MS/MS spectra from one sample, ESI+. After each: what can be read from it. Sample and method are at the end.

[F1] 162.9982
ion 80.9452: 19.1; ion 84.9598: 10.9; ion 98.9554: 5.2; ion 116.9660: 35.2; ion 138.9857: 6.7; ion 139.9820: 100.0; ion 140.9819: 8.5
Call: Reads as inorganic or metal-containing ion. Estimated probability 0.80. Observed at 74 s.

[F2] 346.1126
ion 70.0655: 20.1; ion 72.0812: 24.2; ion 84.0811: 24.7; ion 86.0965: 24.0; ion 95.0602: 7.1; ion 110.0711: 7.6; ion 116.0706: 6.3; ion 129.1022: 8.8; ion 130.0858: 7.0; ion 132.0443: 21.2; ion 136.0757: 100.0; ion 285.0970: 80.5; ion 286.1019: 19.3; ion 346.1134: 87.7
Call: Fragments with one fitting formula: 116.0706 C5H10NO2+, 95.0602 C5H7N2+, 86.0965 C5H12N+, 84.0811 C5H10N+, 72.0812 C4H10N+, 70.0655 C4H8N+. Possible markers: 86.0965 (leucine or isoleucine immonium), 84.0811 (lysine or pipecolate immonium), 70.0655 (proline immonium). Observed at 75 s.

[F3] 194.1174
ion 58.0656: 15.0 [C3H8N+]; ion 84.0809: 2.0 [C5H10N+]; ion 107.0490: 3.0 [C7H7O+ loss of C4H9NO]; ion 135.0440: 50.0 [C8H7O2+ loss of C3H9N]; ion 136.0473: 4.3; ion 170.9726: 3.9; ion 194.1174: 100.0 [C11H16NO2+ precursor]
Call: Likely formula C11H16NO2 ([M]+, ion C11H16NO2+). Estimated probability 0.86. Observed at 76 s.
Ranked candidates for C11H16NO2 [M]+: (4-carboxyphenyl)methyl-trimethylazanium, C[N+](C)(C)Cc1ccc(C(=O)O)cc1 (0.56); (3-carboxyphenyl)methyl-trimethylazanium, C[N+](C)(C)Cc1cccc(C(=O)O)c1 (0.06); other (0.38)

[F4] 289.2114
ion 70.0654: 10.2 [C4H8N+]; ion 72.0810: 8.1 [C4H10N+]; ion 84.0809: 100.0 [C5H10N+]; ion 86.0965: 29.1 [C5H12N+]; ion 90.9767: 23.3; ion 100.1120: 14.7 [C6H14N+]; ion 120.0808: 30.1 [C8H10N+]; ion 130.0862: 81.5 [C6H12NO2+]; ion 160.1330: 9.1 [C8H18NO2+]; ion 162.0545: 10.5; ion 229.1910: 63.7 [C12H25N2O2+ loss of C2H4O2]; ion 230.1940: 9.3; ion 242.0112: 11.9; ion 289.2116: 81.9 [C14H29N2O4+ precursor]
Call: Likely formula C14H28N2O4 ([M+H]+, ion C14H29N2O4+). Class: Carboxylic acids and derivatives. Estimated probability 0.89. Observed at 77 s.

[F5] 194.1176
ion 58.0656: 15.0 [C3H8N+]; ion 84.0808: 2.6 [C5H10N+]; ion 107.0491: 2.3 [C7H7O+ loss of C4H9NO]; ion 135.0439: 47.0 [C8H7O2+ loss of C3H9N]; ion 136.0472: 5.1; ion 194.1174: 100.0 [C11H16NO2+ precursor]
Call: Likely formula C11H16NO2 ([M]+, ion C11H16NO2+). Estimated probability 0.85. Observed at 87 s.
Ranked candidates for C11H16NO2 [M]+: (4-carboxyphenyl)methyl-trimethylazanium, C[N+](C)(C)Cc1ccc(C(=O)O)cc1 (0.56); (3-carboxyphenyl)methyl-trimethylazanium, C[N+](C)(C)Cc1cccc(C(=O)O)c1 (0.06); other (0.38)

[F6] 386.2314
ion 70.0654: 42.3 [C4H8N+]; ion 72.0809: 20.1 [C4H10N+]; ion 84.0807: 22.0 [C5H10N+]; ion 86.0966: 24.1 [C5H12N+]; ion 95.0605: 9.1 [C5H7N2+]; ion 110.0712: 87.3 [C5H8N3+]; ion 112.0869: 4.8 [C5H10N3+]; ion 116.0705: 18.9 [C5H10NO2+]; ion 130.0862: 5.1 [C6H12NO2+]; ion 142.1227: 35.3 [C8H16NO+]; ion 156.0766: 58.7 [C6H10N3O2+]; ion 167.0815: 5.1 [C8H11N2O2+]; ion 340.1870: 4.7 [C16H26N3O5+ loss of C2H6O]; ion 386.2303: 100.0 [C18H32N3O6+ precursor]
Call: Tentative composition C18H32N3O6+. A better scan would help confirm this. Estimated probability 0.71. Observed at 89 s.

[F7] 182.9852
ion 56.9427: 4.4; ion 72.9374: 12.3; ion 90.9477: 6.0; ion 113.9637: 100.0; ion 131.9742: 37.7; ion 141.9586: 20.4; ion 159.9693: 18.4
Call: Reads as inorganic or metal-containing ion. Estimated probability 0.80. Observed at 94 s.

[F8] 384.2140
ion 70.0654: 11.5 [C4H8N+]; ion 72.0810: 4.0 [C4H10N+]; ion 84.0809: 8.6 [C5H10N+]; ion 86.0965: 7.9 [C5H12N+]; ion 95.0603: 5.7 [C5H7N2+]; ion 110.0713: 40.3 [C5H8N3+]; ion 112.0869: 3.6 [C5H10N3+]; ion 116.0706: 5.9 [C5H10NO2+]; ion 129.1020: 3.7 [C6H13N2O+]; ion 136.0755: 3.8 [C8H10NO+]; ion 156.0770: 16.4 [C6H10N3O2+]; ion 338.2071: 36.7 [C17H28N3O4+ loss of CH2O2]; ion 339.2108: 7.2; ion 384.2128: 100.0 [C18H30N3O6+ precursor]
Call: Likely formula C18H29N3O6 ([M+H]+, ion C18H30N3O6+). Estimated probability 0.74. Observed at 97 s.
Ranked candidates for C18H29N3O6 [M+H]+: CCCNC(=O)C1OC1C(=O)NC(C(=O)N1CCCC1C(=O)O)C(C)CC (0.19); other (0.81)

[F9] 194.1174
ion 58.0656: 13.9 [C3H8N+]; ion 84.0809: 3.9 [C5H10N+]; ion 86.0964: 2.5 [C5H12N+]; ion 107.0490: 2.6 [C7H7O+ loss of C4H9NO]; ion 135.0440: 50.8 [C8H7O2+ loss of C3H9N]; ion 136.0475: 4.3; ion 138.0659: 2.6; ion 149.0595: 2.7 [C9H9O2+ loss of C2H7N]; ion 153.0544: 2.5; ion 170.9730: 3.6; ion 194.1175: 100.0 [C11H16NO2+ precursor]
Call: Likely formula C11H16NO2 ([M]+, ion C11H16NO2+). Estimated probability 0.83. Observed at 98 s.
Ranked candidates for C11H16NO2 [M]+: (4-carboxyphenyl)methyl-trimethylazanium, C[N+](C)(C)Cc1ccc(C(=O)O)cc1 (0.54); (3-carboxyphenyl)methyl-trimethylazanium, C[N+](C)(C)Cc1cccc(C(=O)O)c1 (0.06); other (0.40)

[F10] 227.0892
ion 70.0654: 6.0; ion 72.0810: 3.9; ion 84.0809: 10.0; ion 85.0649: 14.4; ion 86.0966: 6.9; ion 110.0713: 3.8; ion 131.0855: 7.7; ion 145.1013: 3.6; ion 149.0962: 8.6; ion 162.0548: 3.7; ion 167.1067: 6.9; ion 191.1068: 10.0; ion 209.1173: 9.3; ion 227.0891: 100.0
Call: Fragments with one fitting formula: 84.0809 C5H10N+, 72.0810 C4H10N+, 70.0654 C4H8N+. Possible markers: 84.0809 (lysine or pipecolate immonium), 70.0654 (proline immonium). Observed at 99 s.

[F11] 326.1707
ion 110.0713: 10.4 [C5H8N3+]; ion 253.1549: 4.3 [C13H21N2O3+ loss of C2H3NO2]; ion 262.1548: 8.2 [C14H20N3O2+ loss of CH2O2 + H2O]; ion 265.1541: 6.0 [C14H21N2O3+ loss of CH3NO2]; ion 280.1651: 100.0 [C14H22N3O3+ loss of CH2O2]; ion 281.1699: 15.6; ion 326.1708: 84.0 [C15H24N3O5+ precursor]
Call: Likely formula C15H23N3O5 ([M+H]+, ion C15H24N3O5+). Class: Carboxylic acids and derivatives. Estimated probability 0.82. Observed at 110 s.
Ranked candidates for C15H23N3O5 [M+H]+: O=C(O)CCCCCCCC(=O)NC(Cc1cnc[nH]1)C(=O)O (in silico) (0.20); other (0.80)

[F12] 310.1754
ion 70.0655: 8.6 [C4H8N+]; ion 72.0811: 9.3 [C4H10N+]; ion 84.0809: 11.8 [C5H10N+]; ion 86.0965: 15.9 [C5H12N+]; ion 95.0603: 4.9 [C5H7N2+]; ion 110.0713: 13.4 [C5H8N3+]; ion 120.0808: 6.1 [C8H10N+]; ion 211.1328: 4.7 [C12H19O3+ loss of CH6N3NaO]; ion 249.1598: 5.0; ion 264.1704: 100.0 [C12H23N3NaO2+ loss of CH2O2]; ion 265.1751: 19.6; ion 293.1367: 4.2; ion 310.1753: 62.7 [C13H25N3NaO4+ precursor]
Call: Likely formula C13H25N3O4 ([M+Na]+, ion C13H25N3NaO4+). A better scan would help confirm this. Estimated probability 0.76. Observed at 119 s.

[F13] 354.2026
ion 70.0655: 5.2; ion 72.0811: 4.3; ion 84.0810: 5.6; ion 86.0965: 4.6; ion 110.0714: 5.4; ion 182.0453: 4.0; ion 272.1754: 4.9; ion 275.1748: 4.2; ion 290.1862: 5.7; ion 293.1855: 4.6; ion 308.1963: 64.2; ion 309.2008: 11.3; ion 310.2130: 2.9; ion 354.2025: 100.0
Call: Tentative formulas, best first: C17H28N3O5+, score 0.84; C15H33NO6P+, score 0.16. Top candidate: [M+H]+ of C17H27N3O5. Assuming C17H28N3O5+: fragment formulas: 310.2130 C16H28N3O3+, 308.1963 C16H26N3O3+, 293.1855 C16H25N2O3+, 290.1862 C16H24N3O2+, 275.1748 C16H23N2O2+, 272.1754 C16H22N3O+, 182.0453 C8H8NO4+, 110.0714 C5H8N3+, 86.0965 C5H12N+, 84.0810 C5H10N+, 72.0811 C4H10N+, 70.0655 C4H8N+. Mass differences fit CH2O2 to 308.1963. Observed at 120 s.

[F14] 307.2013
ion 70.0655: 9.1 [C4H8N+]; ion 84.0809: 27.1 [C5H10N+]; ion 86.0965: 12.3 [C5H12N+]; ion 110.0713: 4.3; ion 116.0707: 4.8 [C5H10NO2+]; ion 118.0500: 4.9 [C4H8NO3+]; ion 120.0809: 4.4 [C8H10N+]; ion 126.0912: 5.3 [C7H12NO+]; ion 130.0863: 13.4 [C6H12NO2+]; ion 136.0619: 9.3 [C7H8N2O+•]; ion 136.1121: 18.5 [C9H14N+]; ion 228.1590: 7.6 [C12H22NO3+ loss of C5H5N]; ion 246.1695: 7.1; ion 307.2007: 100.0 [C17H27N2O3+ precursor]
Call: Tentative composition C17H27N2O3+. A better scan would help confirm this. Estimated probability 0.78. Observed at 121 s.
Ranked candidates for C17H26N2O3 [M+H]+: CC(=O)NC(CCCCNCCCc1ccccc1)C(=O)O (in silico) (0.11); other (0.89)

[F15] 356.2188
ion 70.0654: 8.7 [C4H8N+]; ion 84.0809: 6.0 [C5H10N+]; ion 86.0965: 7.1 [C5H12N+]; ion 95.0604: 9.0 [C5H7N2+]; ion 110.0713: 34.2 [C5H8N3+]; ion 152.0819: 16.0 [C7H10N3O+]; ion 156.0768: 11.5 [C6H10N3O2+]; ion 198.0876: 8.8 [C8H12N3O3+]; ion 253.1368: 10.7; ion 268.2017: 29.9 [C14H26N3O2+ loss of C3H4O3]; ion 269.2054: 6.8; ion 310.2115: 17.5 [C16H28N3O3+ loss of CH2O2]; ion 314.2067: 17.1 [C15H28N3O4+ loss of C2H2O]; ion 356.2182: 100.0 [C17H30N3O5+ precursor]
Call: Tentative composition C17H30N3O5+. Estimated probability 0.60. Observed at 125 s.
Ranked candidates for C17H29N3O5 [M+H]+: N(alpha)-acetyl-N(tele)-(1,4-dihydroxynonan-3-yl)-histidine, CCCCCC(O)C(CCO)n1cnc(CC(NC(C)=O)C(=O)O)c1 (0.41); other (0.59)

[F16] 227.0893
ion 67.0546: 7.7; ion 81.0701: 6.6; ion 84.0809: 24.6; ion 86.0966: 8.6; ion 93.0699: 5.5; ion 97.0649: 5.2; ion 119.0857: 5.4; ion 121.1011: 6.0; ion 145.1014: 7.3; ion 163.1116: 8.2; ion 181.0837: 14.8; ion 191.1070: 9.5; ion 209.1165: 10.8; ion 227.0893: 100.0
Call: Mass differences fit CH2O2 to 181.0837. Fragments with one fitting formula: 84.0809 C5H10N+, 81.0701 C6H9+, 67.0546 C5H7+. Possible markers: 84.0809 (lysine or pipecolate immonium). Observed at 128 s.

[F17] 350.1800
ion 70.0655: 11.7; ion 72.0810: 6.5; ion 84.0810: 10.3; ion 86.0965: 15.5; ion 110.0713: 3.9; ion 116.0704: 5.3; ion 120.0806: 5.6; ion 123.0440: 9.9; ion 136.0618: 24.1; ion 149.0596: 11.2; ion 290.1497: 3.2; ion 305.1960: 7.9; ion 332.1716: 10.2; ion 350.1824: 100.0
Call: Mass differences fit H2O to 332.1716. Fragments with one fitting formula: 120.0806 C8H10N+, 116.0704 C5H10NO2+, 86.0965 C5H12N+, 84.0810 C5H10N+, 72.0810 C4H10N+, 70.0655 C4H8N+. Possible markers: 120.0806 (phenylalanine immonium), 86.0965 (leucine or isoleucine immonium), 84.0810 (lysine or pipecolate immonium). Observed at 136 s.

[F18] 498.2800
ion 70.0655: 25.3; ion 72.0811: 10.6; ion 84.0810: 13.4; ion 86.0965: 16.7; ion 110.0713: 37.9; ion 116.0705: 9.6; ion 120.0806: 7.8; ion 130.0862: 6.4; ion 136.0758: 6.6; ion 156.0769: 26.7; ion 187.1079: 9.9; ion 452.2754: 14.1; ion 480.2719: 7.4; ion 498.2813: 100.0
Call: Tentative formulas, best first: C24H40N3O8+, score 0.51. Top candidate: [M+H]+ of C24H39N3O8. Assuming C24H40N3O8+: main product ions: 480.2719 C24H38N3O7+, 452.2754 C23H38N3O6+, 187.1079 C8H15N2O3+, 156.0769 C6H10N3O2+, 136.0758 C8H10NO+, 130.0862 C6H12NO2+, 120.0806 C8H10N+, 116.0705 C5H10NO2+, 110.0713 C5H8N3+, 86.0965 C5H12N+, 84.0810 C5H10N+, 72.0811 C4H10N+, 70.0655 C4H8N+. Mass differences fit H2O to 480.2719, CH2O2 to 452.2754. Observed at 137 s.

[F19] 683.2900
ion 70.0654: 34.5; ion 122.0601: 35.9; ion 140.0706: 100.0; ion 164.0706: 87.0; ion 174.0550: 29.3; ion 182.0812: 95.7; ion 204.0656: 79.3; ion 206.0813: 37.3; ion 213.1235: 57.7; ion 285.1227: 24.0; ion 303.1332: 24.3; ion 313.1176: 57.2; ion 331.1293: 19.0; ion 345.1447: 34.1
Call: Fragments with one fitting formula: 70.0654 C4H8N+. Possible markers: 70.0654 (proline immonium). Observed at 139 s.

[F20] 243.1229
ion 91.0542: 6.8 [C7H7+]; ion 119.0855: 73.2 [C9H11+]; ion 120.0888: 7.4; ion 133.1011: 18.4; ion 137.0960: 21.4 [C9H13O+]; ion 147.0804: 8.1 [C10H11O+ loss of C2H8O4]; ion 161.0961: 40.7 [C11H13O+ loss of CH6O4]; ion 165.0910: 59.1 [C10H13O2+ loss of C2H6O3]; ion 166.0944: 7.7; ion 179.1066: 100.0 [C11H15O2+ loss of CH2O2 + H2O]; ion 180.1100: 14.3; ion 189.0910: 17.4 [C12H13O2+ loss of 3 H2O]; ion 207.1016: 21.3 [C12H15O3+ loss of 2 H2O]; ion 225.1122: 13.4 [C12H17O4+ loss of H2O]
Call: Likely formula C12H18O5 ([M+H]+, ion C12H19O5+). Estimated probability 0.88. Observed at 142 s.

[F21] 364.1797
ion 70.0655: 28.5 [C4H8N+]; ion 72.0810: 43.6 [C4H10N+]; ion 84.0809: 20.0 [C5H10N+]; ion 86.0965: 25.5 [C5H12N+]; ion 119.0855: 19.5 [C9H11+]; ion 122.0270: 18.1 [C3H8NO2S+]; ion 126.0219: 100.0 [C2H8NO3S+]; ion 136.0756: 51.0 [C8H10NO+]; ion 171.1492: 27.4; ion 175.1481: 24.9 [C13H19+]; ion 192.0325: 20.3 [C6H10NO4S+]; ion 206.0481: 16.8 [C7H12NO4S+]; ion 221.1537: 43.9 [C14H21O2+]; ion 347.2089: 23.4
Call: Tentative composition C16H30NO6S+. This ion alone may not settle the call. Estimated probability 0.65. Observed at 146 s.

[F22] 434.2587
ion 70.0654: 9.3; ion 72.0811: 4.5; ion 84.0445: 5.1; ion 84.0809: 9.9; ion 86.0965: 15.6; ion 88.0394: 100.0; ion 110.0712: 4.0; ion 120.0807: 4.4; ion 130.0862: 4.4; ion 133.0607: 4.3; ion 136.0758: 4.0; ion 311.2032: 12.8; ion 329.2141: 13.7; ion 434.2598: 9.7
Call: Fragments with one fitting formula: 88.0394 C3H6NO2+, 86.0965 C5H12N+, 84.0809 C5H10N+, 84.0445 C4H6NO+, 70.0654 C4H8N+. Possible markers: 86.0965 (leucine or isoleucine immonium). Observed at 148 s.

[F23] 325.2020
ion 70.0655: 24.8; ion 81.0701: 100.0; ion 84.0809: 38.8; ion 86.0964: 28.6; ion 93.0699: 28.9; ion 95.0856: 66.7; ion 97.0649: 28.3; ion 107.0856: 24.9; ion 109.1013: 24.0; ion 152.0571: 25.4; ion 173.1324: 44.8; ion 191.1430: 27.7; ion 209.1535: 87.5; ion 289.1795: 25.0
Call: Tentative formulas, best first: C19H25N4O+, score 0.35. Mass differences fit 2 H2O to 289.1795. Fragments with one fitting formula: 173.1324 C13H17+, 109.1013 C8H13+, 107.0856 C8H11+, 95.0856 C7H11+, 93.0699 C7H9+, 86.0964 C5H12N+, 84.0809 C5H10N+, 81.0701 C6H9+, 70.0655 C4H8N+. Possible markers: 86.0964 (leucine or isoleucine immonium), 84.0809 (lysine or pipecolate immonium), 70.0655 (proline immonium). Observed at 153 s.

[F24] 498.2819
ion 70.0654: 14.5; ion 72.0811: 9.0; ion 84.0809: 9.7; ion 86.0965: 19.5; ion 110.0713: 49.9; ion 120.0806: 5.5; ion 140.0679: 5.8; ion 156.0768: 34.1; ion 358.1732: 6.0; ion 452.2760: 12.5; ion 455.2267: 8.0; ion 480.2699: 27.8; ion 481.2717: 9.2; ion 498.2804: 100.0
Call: Tentative formulas, best first: C24H40N3O8+, score 0.34; C27H41NNaO6+, score 0.11. Mass differences fit H2O to 480.2699, CH2O2 to 452.2760. Fragments with one fitting formula: 120.0806 C8H10N+, 86.0965 C5H12N+, 84.0809 C5H10N+, 72.0811 C4H10N+, 70.0654 C4H8N+. Possible markers: 86.0965 (leucine or isoleucine immonium), 84.0809 (lysine or pipecolate immonium), 70.0654 (proline immonium). Observed at 159 s.

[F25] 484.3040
ion 70.0654: 12.7 [C4H8N+]; ion 72.0811: 10.1 [C4H10N+]; ion 84.0809: 17.8 [C5H10N+]; ion 86.0965: 15.7 [C5H12N+]; ion 110.0713: 65.2 [C5H8N3+]; ion 116.0705: 7.9 [C5H10NO2+]; ion 120.0808: 11.9 [C8H10N+]; ion 156.0769: 44.8 [C6H10N3O2+]; ion 236.1758: 13.4 [C13H22N3O+]; ion 282.1809: 18.9 [C14H24N3O3+]; ion 438.2973: 8.6 [C23H40N3O5+ loss of CH2O2]; ion 448.2802: 8.7 [C24H38N3O5+ loss of 2 H2O]; ion 466.2921: 8.5 [C24H40N3O6+ loss of H2O]; ion 484.3022: 100.0 [C24H42N3O7+ precursor]
Call: Tentative composition C24H42N3O7+. Estimated probability 0.62. Observed at 159 s.

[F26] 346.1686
ion 67.0546: 17.3 [C5H7+]; ion 70.0655: 16.0 [C4H8N+]; ion 81.0701: 21.3 [C6H9+]; ion 93.0700: 17.1 [C7H9+]; ion 95.0856: 18.9 [C7H11+]; ion 99.0805: 21.5 [C6H11O+]; ion 109.1012: 19.3 [C8H13+]; ion 114.0550: 100.0 [C5H8NO2+]; ion 119.0856: 17.8 [C9H11+]; ion 123.0804: 17.4 [C8H11O+]; ion 126.0219: 39.3 [C2H8NO3S+]; ion 177.1275: 26.9 [C12H17O+]; ion 193.1588: 18.6 [C13H21O+]; ion 221.1537: 64.2 [C14H21O2+]
Call: Tentative composition C16H28NO5S+. A better scan would help confirm this. Estimated probability 0.90. Observed at 163 s.

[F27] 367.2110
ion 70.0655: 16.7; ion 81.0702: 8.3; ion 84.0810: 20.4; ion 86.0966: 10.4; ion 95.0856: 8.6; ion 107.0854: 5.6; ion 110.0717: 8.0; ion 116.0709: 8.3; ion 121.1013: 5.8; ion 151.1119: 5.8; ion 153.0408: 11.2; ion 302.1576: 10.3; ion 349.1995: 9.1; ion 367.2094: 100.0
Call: Mass differences fit H2O to 349.1995. Fragments with one fitting formula: 116.0709 C5H10NO2+, 107.0854 C8H11+, 95.0856 C7H11+, 86.0966 C5H12N+, 84.0810 C5H10N+, 81.0702 C6H9+, 70.0655 C4H8N+. Possible markers: 86.0966 (leucine or isoleucine immonium), 84.0810 (lysine or pipecolate immonium), 70.0655 (proline immonium). Observed at 166 s.

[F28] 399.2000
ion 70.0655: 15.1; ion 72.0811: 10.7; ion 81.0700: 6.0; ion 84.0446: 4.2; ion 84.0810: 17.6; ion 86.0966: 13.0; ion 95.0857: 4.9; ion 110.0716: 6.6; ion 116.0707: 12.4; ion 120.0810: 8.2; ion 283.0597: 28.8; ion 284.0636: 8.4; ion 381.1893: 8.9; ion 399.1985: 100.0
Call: Mass differences fit H2O to 381.1893. Fragments with one fitting formula: 120.0810 C8H10N+, 116.0707 C5H10NO2+, 95.0857 C7H11+, 86.0966 C5H12N+, 84.0810 C5H10N+, 84.0446 C4H6NO+, 81.0700 C6H9+, 72.0811 C4H10N+, 70.0655 C4H8N+. Possible markers: 120.0810 (phenylalanine immonium), 86.0966 (leucine or isoleucine immonium), 84.0810 (lysine or pipecolate immonium). Observed at 169 s.

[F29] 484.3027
ion 84.0809: 9.7 [C5H10N+]; ion 86.0965: 8.6 [C5H12N+]; ion 95.0605: 6.9 [C5H7N2+]; ion 110.0713: 59.5 [C5H8N3+]; ion 111.0745: 4.9; ion 112.0870: 5.9 [C5H10N3+]; ion 140.0681: 6.1; ion 156.0769: 42.9 [C6H10N3O2+]; ion 312.1912: 13.9 [C15H26N3O4+]; ion 326.1024: 6.9; ion 344.1130: 5.2; ion 438.2965: 13.2 [C23H40N3O5+ loss of CH2O2]; ion 439.2998: 5.0; ion 484.3016: 100.0 [C24H42N3O7+ precursor]
Call: Tentative composition C24H42N3O7+. Estimated probability 0.54. Observed at 170 s.

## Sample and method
Organism or sample type: Mus musculus
Acquired on: Q Exactive
Preparation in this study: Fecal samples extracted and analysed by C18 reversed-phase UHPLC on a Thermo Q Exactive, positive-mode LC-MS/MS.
This injection: time: before sleep disruption; medium: regular chow diet; latitude and longitude as deposited: 42.06 N, 87.67 W; method: C18 RP UHPLC, Q Exactive, positive mode; treatment: control (no sleep disruption); material: feces; strain: C57BL/6N
Study: ONR MouseStudy
Tags: Sleep Disruption
MassIVE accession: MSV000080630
